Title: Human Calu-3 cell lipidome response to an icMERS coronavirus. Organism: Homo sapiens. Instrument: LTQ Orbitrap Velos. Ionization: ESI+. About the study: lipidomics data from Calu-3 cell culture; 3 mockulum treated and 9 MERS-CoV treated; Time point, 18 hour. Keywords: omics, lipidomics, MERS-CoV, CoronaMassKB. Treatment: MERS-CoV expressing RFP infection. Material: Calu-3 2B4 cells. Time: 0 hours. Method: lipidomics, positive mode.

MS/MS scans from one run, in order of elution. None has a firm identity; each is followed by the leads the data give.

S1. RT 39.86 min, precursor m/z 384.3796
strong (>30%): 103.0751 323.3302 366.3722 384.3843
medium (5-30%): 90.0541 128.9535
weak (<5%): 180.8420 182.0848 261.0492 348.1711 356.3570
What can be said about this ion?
Likely formula C24H49NO2 ([M+H]+, ion C24H50NO2+).
Peak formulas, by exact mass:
- 384.3843 C24H50NO2+ precursor
- 366.3722 C24H48NO+ (loss of H2O)
- 323.3302 C22H43O+ (loss of C2H7NO)
- 103.0751 C5H11O2+
- 90.0541 C3H8NO2+
Ranked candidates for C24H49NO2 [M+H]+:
- NAE 22:0, CCCCCCCCCCCCCCCCCCCCCC(=O)NCCO, p=0.16
- other, p=0.84

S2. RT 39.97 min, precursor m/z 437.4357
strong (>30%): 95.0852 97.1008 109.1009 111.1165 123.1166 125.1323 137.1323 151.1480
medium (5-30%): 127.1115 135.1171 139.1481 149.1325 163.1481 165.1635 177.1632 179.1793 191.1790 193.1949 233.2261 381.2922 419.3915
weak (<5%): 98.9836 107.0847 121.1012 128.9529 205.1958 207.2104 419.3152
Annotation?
Likely formula C29H56O2 ([M+H]+, ion C29H57O2+).
Peak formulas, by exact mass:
- 233.2261 C17H29+
- 207.2104 C15H27+
- 193.1949 C14H25+
- 191.1790 C14H23+
- 179.1793 C13H23+
- 177.1632 C13H21+
- 165.1635 C12H21+
- 163.1481 C12H19+
- 151.1480 C11H19+
- 149.1325 C11H17+
- 139.1481 C10H19+
- 137.1323 C10H17+
- 135.1171 C10H15+
- 127.1115 C8H15O+
- 125.1323 C9H17+
- 123.1166 C9H15+
- 121.1012 C9H13+
- 111.1165 C8H15+
- 109.1009 C8H13+
- 97.1008 C7H13+
- 95.0852 C7H11+

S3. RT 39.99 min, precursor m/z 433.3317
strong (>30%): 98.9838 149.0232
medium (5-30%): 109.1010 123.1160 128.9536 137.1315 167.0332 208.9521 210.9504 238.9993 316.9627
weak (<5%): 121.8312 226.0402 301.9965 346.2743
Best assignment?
Best ion formula, uncertain: C27H45O4+.

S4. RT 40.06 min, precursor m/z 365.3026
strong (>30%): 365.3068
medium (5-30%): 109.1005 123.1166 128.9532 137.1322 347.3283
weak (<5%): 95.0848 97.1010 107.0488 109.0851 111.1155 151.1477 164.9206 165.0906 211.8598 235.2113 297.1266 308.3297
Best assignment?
Small ions: 151.1477 C11H19+, 137.1322 C10H17+, 123.1166 C9H15+, 109.1005 C8H13+, 107.0488 C7H7O+, 97.1010 C7H13+, 95.0848 C7H11+. No formula scored well. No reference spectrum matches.

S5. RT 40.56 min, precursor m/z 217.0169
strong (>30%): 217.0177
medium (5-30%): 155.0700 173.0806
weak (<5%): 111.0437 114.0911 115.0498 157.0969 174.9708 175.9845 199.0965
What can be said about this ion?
Small ions: 111.0437 C6H7O2+. No formula scored well. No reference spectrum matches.

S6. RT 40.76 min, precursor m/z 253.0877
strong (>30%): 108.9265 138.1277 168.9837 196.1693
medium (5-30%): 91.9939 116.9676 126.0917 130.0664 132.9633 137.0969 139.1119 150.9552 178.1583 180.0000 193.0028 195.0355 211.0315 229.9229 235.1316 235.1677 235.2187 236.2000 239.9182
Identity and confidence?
Small ions: 139.1119 C9H15O+. No formula scored well. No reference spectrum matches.

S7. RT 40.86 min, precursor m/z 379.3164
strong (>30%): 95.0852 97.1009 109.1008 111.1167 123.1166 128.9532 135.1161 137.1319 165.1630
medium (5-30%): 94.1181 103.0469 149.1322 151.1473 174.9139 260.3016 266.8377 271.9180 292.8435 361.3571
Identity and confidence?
Small ions: 165.1630 C12H21+, 151.1473 C11H19+, 149.1322 C11H17+, 137.1319 C10H17+, 135.1161 C10H15+, 123.1166 C9H15+, 111.1167 C8H15+, 109.1008 C8H13+, 97.1009 C7H13+, 95.0852 C7H11+. Formula candidates: C22H44NaO3+, score 0.15. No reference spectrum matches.

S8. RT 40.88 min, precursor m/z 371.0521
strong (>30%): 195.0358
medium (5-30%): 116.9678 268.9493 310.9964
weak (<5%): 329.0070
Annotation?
Reads as metal adduct ion.

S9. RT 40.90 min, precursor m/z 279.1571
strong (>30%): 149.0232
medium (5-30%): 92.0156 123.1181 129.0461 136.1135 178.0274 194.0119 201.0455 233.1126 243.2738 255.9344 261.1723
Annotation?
Likely formula C16H22O4 ([M+H]+, ion C16H23O4+).

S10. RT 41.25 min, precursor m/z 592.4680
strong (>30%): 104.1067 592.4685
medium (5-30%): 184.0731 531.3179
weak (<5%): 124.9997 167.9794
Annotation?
Likely formula C32H66NO6P ([M+H]+, ion C32H67NO6P+). Likely class: Glycerophospholipids.
Peak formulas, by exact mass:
- 592.4685 C32H67NO6P+ precursor
- 184.0731 C5H15NO4P+
- 104.1067 C5H14NO+

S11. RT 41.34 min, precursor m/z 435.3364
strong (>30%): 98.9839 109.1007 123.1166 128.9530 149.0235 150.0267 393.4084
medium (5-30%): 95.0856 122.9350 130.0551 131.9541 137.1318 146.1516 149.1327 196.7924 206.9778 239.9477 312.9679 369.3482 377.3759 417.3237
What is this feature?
Small ions: 149.1327 C11H17+, 137.1318 C10H17+, 123.1166 C9H15+, 109.1007 C8H13+, 95.0856 C7H11+. No formula scored well. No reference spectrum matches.

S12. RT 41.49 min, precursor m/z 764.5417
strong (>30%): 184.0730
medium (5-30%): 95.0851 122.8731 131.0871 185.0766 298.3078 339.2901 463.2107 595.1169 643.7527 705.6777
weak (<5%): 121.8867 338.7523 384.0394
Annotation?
Best ion formula, uncertain: C40H79NO10P+. Likely class: Glycerophospholipids.
Peak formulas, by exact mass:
- 339.2901 C21H39O3+
- 184.0730 C5H15NO4P+
- 95.0851 C7H11+

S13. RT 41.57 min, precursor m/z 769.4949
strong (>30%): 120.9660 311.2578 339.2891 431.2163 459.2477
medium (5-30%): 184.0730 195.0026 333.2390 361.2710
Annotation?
Best ion formula, uncertain: C40H75NaO10P+. Likely class: Glycerophospholipids.
Peak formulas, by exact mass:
- 431.2163 C19H37NaO7P+
- 361.2710 C21H38NaO3+
- 339.2891 C21H39O3+
- 333.2390 C19H34NaO3+
- 311.2578 C19H35O3+
- 195.0026 C3H9NaO6P+
- 184.0730 C9H12O4+•

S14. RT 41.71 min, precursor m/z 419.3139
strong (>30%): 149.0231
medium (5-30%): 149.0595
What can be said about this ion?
Likely formula C26H42O4 ([M+H]+, ion C26H43O4+). Likely class: Benzene and substituted derivatives.
Peak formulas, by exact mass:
- 149.0595 C9H9O2+
- 149.0231 C8H5O3+
Ranked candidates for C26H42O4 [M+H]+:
- Diisononyl phthalate, CC(C)CCCCCCOC(=O)c1ccccc1C(=O)OCCCCCCC(C)C, p=0.30
- Dinonyl phthalate, CCCCCCCCCOC(=O)c1ccccc1C(=O)OCCCCCCCCC, p=0.04
- 2-octadecoxycarbonylbenzoic acid, CCCCCCCCCCCCCCCCCCOC(=O)c1ccccc1C(=O)O, p=0.03
- other, p=0.63

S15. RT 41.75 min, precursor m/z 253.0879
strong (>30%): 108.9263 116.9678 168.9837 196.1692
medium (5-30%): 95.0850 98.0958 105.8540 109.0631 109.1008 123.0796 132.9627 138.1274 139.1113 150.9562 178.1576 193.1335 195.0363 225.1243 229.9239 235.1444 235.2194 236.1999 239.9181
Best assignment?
Small ions: 109.1008 C8H13+, 95.0850 C7H11+. No formula scored well. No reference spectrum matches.

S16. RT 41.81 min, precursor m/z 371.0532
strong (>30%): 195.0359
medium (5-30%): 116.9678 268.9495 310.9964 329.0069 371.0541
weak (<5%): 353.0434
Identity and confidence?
Reads as metal adduct ion.

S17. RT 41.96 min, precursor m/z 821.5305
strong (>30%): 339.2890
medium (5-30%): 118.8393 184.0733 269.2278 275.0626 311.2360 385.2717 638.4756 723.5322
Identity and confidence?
Likely formula C46H77O10P ([M+H]+, ion C46H78O10P+). Likely class: Glycerophospholipids.
Peak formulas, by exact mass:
- 723.5322 C42H76O7P+ (loss of C4H2O3)
- 339.2890 C21H39O3+
- 311.2360 C22H31O+
- 184.0733 C9H12O4+•

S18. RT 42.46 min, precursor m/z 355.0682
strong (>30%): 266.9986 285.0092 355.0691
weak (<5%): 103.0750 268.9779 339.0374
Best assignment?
Reads as siloxane background ion.

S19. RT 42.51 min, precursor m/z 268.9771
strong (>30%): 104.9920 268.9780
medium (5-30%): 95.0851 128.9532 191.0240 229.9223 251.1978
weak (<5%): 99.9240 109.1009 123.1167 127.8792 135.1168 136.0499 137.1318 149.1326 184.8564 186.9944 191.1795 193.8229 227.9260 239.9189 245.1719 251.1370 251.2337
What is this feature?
No formula scored well. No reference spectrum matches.
